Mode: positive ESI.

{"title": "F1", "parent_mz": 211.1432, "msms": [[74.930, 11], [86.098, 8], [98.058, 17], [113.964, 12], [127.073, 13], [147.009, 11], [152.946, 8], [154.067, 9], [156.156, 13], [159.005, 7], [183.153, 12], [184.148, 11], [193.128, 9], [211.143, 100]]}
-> Best ion formula, uncertain: C11H19N2O2+. Retention 338 s.

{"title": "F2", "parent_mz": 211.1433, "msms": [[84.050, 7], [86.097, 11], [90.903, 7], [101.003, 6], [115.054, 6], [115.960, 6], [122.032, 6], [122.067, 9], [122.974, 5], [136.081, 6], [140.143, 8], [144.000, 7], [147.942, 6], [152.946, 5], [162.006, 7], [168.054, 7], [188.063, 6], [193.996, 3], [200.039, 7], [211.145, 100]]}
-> Ion formula C11H19N2O2+; adduct and structure open. This scan alone may not settle the call. Retention 339 s.

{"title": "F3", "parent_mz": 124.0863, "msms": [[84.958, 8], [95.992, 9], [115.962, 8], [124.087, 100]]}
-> Best ion formula, uncertain: C6H10N3+. This scan alone may not settle the call. Retention 339 s.

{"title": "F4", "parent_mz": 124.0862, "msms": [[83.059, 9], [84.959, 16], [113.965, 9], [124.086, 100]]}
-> Ion formula C6H10N3+; adduct and structure open. This scan alone may not settle the call. Retention 343 s.

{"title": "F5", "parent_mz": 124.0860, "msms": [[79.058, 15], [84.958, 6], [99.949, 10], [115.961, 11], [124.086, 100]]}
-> Best ion formula, uncertain: C6H10N3+. This scan alone may not settle the call. Retention 343 s.

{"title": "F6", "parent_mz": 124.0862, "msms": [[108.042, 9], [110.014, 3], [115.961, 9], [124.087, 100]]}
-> Best ion formula, uncertain: C6H10N3+. This scan alone may not settle the call. Retention 351 s.

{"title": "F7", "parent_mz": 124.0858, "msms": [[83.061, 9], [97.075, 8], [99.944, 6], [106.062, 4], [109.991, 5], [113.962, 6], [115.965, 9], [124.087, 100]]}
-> Best ion formula, uncertain: C6H10N3+. This scan alone may not settle the call. Retention 363 s.

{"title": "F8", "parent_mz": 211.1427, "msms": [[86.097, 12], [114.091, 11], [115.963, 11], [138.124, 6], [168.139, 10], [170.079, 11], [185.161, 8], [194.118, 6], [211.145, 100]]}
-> Ion formula C11H19N2O2+; adduct and structure open. This scan alone may not settle the call. Retention 401 s.

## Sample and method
Species named by the depositors: Homo sapiens
Mass spectrometer: maXis
Preparation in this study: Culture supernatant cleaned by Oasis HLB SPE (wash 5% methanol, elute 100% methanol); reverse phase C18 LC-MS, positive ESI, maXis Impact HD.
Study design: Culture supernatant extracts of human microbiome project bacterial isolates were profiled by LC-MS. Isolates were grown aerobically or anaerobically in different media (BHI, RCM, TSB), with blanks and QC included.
Sample: setting: aerobic; extract: SPE, 100% methanol elution; method: C18 reverse phase, positive ESI, maXis Impact HD; strain: Klebsiella pneumoniae subsp. pneumoniae WGLW3; medium: reinforced clostridial medium; material: culture supernatant
Project: HMP cultures full set
Repository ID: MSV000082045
